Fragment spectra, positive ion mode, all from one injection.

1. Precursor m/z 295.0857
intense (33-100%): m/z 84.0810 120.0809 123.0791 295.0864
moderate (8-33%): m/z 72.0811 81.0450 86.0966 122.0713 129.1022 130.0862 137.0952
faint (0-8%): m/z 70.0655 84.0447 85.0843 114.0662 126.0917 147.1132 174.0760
Likely formula C12H14N4O3S ([M+H]+, ion C12H15N4O3S+). (p = 0.70). Retention time: 30 s.
Candidates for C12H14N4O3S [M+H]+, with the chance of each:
  Cc1ncc(Cn2c(C)c(CC(=O)O)sc2=O)c(N)n1 (in silico), p=0.13
  none of these, p=0.87
Annotated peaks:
  72.0811: C4H10N+
  81.0450: C4H5N2+
  84.0447: C4H6NO+
  84.0810: C5H10N+
  114.0662: C4H8N3O+ loss of C8H7NO2S
  120.0809: C8H10N+ loss of C4H5N3O3S
  122.0713: C6H8N3+ loss of C6H7NO3S
  123.0791: C6H9N3+•
  130.0862: C6H12NO2+ loss of C6H3N3OS
  137.0952: C7H11N3+•
  295.0864: C12H15N4O3S+ precursor

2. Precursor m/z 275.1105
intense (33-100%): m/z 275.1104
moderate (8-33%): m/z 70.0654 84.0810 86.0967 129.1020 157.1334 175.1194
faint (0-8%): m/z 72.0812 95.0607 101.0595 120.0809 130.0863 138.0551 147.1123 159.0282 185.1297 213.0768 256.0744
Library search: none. No formula scored well. Small ions: 138.0551 C7H8NO2+, 130.0863 C6H12NO2+, 120.0809 C8H10N+, 95.0607 C5H7N2+, 86.0967 C5H12N+, 84.0810 C5H10N+, 72.0812 C4H10N+, 70.0654 C4H8N+. Commonly read as 120.0809 (phenylalanine immonium), 86.0967 (leucine or isoleucine immonium), 84.0810 (lysine or pipecolate immonium), though other structures fit. Retention time: 31 s.

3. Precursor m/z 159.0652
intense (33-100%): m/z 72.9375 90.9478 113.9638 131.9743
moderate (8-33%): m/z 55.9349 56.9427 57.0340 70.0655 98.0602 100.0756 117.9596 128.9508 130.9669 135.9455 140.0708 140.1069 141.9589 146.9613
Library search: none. No formula scored well. Small ions: 98.0602 C5H8NO+, 57.0340 C3H5O+. Retention time: 31 s.

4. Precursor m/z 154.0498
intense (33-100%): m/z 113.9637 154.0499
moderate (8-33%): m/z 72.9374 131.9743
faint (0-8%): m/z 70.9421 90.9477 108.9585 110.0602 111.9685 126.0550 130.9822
Reads as inorganic or metal-containing ion. (p = 0.80). Retention time: 31 s.

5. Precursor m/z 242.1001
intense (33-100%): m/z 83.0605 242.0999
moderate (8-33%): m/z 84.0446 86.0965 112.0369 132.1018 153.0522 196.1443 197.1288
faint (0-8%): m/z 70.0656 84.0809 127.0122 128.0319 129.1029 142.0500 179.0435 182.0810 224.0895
Composition C9H17NNaO5+; not identified further. Retention time: 32 s.

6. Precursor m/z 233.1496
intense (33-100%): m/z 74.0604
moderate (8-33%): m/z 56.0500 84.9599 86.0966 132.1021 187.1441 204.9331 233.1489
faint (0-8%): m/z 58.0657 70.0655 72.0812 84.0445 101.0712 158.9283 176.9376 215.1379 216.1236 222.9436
Likely formula C10H20N2O4 ([M+H]+, ion C10H21N2O4+). Likely class: Carboxylic acids and derivatives. (p = 0.97). Retention time: 33 s.
Candidates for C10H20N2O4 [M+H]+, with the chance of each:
  Threonylleucine, CC(C)CC(NC(=O)C(N)C(C)O)C(=O)O, p=0.30
  Thr-Ile, CCC(C)C(NC(=O)C(N)C(C)O)C(=O)O, p=0.10
  none of these, p=0.60
Annotated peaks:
  56.0500: C3H6N+ loss of C7H15NO4
  74.0604: C3H8NO+ loss of C7H13NO3
  86.0966: C5H12N+ loss of C5H9NO4
  132.1021: C6H14NO2+ loss of C4H7NO2
  187.1441: C9H19N2O2+ loss of CH2O2
  233.1489: C10H21N2O4+ precursor

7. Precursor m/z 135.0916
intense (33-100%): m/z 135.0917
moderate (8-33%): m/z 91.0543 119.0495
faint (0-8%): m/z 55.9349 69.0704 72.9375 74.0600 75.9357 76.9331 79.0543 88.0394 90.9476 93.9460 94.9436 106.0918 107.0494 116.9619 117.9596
Composition C8H11N2+; not identified further. Retention time: 33 s.

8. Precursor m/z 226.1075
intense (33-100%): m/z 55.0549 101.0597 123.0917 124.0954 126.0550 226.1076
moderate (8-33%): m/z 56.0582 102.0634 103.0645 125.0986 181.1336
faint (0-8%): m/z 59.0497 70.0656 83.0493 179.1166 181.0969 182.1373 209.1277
Tentative composition C11H16NO4+. This scan alone may not settle the call. Retention time: 33 s.

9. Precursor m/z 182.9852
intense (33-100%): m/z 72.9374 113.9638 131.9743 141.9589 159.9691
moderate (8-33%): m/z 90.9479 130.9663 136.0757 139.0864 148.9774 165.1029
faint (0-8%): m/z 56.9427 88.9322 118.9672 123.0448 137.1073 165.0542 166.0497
Reads as iron adduct ion (FeC5H7N2O2+). (p = 0.94). Retention time: 34 s.

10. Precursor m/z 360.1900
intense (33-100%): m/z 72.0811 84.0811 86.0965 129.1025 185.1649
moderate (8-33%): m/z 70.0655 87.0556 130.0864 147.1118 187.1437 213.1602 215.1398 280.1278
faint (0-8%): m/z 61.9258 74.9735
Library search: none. No formula scored well. Small ions: 130.0864 C6H12NO2+, 129.1025 C6H13N2O+, 87.0556 C3H7N2O+, 86.0965 C5H12N+, 84.0811 C5H10N+, 72.0811 C4H10N+, 70.0655 C4H8N+. Commonly read as 86.0965 (leucine or isoleucine immonium), 84.0811 (lysine or pipecolate immonium), though other structures fit. Retention time: 34 s.

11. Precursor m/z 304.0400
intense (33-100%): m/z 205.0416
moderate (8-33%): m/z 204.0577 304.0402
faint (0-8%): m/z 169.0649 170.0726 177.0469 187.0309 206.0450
Reads as calcium adduct ion (CaC17H12O3+). (p = 0.53). Retention time: 35 s.

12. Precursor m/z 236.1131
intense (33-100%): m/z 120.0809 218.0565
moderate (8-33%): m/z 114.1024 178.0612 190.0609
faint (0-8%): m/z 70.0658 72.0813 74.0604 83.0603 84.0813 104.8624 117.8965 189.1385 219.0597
Tentative composition C9H18NO6+. This scan alone may not settle the call. Retention time: 36 s.

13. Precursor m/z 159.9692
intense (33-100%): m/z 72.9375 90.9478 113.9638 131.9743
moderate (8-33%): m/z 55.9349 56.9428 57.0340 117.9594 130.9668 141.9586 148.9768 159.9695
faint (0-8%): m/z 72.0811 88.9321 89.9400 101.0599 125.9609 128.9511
Reads as inorganic or metal-containing ion. (p = 0.80). Retention time: 37 s.

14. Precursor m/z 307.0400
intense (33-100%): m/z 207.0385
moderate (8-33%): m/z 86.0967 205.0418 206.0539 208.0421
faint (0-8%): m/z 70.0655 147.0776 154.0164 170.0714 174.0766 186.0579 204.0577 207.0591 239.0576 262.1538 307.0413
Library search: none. No formula scored well. Small ions: 86.0967 C5H12N+. Retention time: 37 s.

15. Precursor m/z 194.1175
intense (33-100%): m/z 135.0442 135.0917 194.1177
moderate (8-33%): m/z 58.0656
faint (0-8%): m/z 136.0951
Tentative composition C11H16NO2+. Retention time: 38 s.

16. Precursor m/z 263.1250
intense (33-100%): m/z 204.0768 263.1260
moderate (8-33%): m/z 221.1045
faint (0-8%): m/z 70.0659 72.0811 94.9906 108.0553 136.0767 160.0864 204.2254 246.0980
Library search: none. Tentative formulas, best first: C11H15N6O2+, score 0.29. Small ions: 160.0864 C9H10N3+, 108.0553 C5H6N3+, 72.0811 C4H10N+. Retention time: 38 s.

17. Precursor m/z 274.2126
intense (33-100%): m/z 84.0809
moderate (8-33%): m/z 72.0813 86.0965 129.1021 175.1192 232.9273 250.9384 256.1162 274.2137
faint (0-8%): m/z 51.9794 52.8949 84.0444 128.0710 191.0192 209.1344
Likely formula C13H27N3O3 ([M+H]+, ion C13H28N3O3+). Likely class: Carboxylic acids and derivatives. (p = 0.86). Retention time: 38 s.
Annotated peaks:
  72.0813: C4H10N+
  84.0444: C4H6NO+ loss of C9H22N2O2
  84.0809: C5H10N+ loss of C8H18N2O3
  86.0965: C5H12N+ loss of C8H16N2O3
  128.0710: C6H10NO2+ loss of C7H18N2O
  129.1021: C6H13N2O+ loss of C7H15NO2
  274.2137: C13H28N3O3+ precursor

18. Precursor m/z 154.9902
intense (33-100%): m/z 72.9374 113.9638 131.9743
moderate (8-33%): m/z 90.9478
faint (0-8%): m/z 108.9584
Reads as inorganic or metal-containing ion. (p = 0.80). Retention time: 39 s.

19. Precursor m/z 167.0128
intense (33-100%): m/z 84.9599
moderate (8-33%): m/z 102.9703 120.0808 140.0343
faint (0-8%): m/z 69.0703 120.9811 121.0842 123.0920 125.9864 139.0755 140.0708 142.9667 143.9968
Reads as calcium adduct ion (CaC5H7N2O2+). (p = 0.86). Retention time: 40 s.

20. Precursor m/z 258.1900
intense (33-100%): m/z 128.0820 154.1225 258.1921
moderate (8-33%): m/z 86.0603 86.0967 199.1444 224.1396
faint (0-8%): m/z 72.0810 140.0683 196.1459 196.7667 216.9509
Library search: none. No formula scored well. Small ions: 86.0967 C5H12N+, 86.0603 C4H8NO+, 72.0810 C4H10N+. Retention time: 43 s.

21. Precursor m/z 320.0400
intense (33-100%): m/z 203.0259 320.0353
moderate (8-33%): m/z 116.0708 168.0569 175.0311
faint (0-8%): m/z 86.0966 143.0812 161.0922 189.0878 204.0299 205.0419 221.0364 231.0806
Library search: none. No formula scored well. Small ions: 143.0812 C6H11N2O2+, 116.0708 C5H10NO2+, 86.0966 C5H12N+. Retention time: 44 s.

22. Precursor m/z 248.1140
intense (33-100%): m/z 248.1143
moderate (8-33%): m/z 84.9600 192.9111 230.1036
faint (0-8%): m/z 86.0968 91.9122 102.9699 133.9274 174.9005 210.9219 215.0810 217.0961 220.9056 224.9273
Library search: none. No formula scored well. Mass differences fit H2O to 230.1036. Small ions: 86.0968 C5H12N+. Retention time: 44 s.

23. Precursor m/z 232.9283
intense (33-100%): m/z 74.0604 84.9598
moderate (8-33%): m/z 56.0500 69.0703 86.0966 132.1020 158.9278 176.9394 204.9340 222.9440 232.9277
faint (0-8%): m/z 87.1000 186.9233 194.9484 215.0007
Reads as inorganic or metal-containing ion. (p = 0.80). Retention time: 44 s.

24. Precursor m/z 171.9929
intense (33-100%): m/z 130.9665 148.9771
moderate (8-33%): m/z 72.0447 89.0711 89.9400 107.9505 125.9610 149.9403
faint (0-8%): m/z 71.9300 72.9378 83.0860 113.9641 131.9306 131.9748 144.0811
Reads as inorganic or metal-containing ion. (p = 0.80). Retention time: 45 s.

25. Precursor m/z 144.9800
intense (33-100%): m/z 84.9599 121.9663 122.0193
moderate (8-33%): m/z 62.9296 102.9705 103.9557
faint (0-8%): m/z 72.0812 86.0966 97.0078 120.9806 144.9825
Reads as inorganic or metal-containing ion. (p = 0.80). Retention time: 47 s.

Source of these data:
Organism: Rattus norvegicus
MS platform: Q Exactive
Preparation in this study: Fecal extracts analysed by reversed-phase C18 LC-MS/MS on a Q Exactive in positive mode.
Sample: setting: chronic disruption of rhythms; material: feces; treatment: control diet
Dataset: ONR Primary - Rat - fecal
Keywords: ONR, Stool, metabolomics, sleep, GNPS
Repository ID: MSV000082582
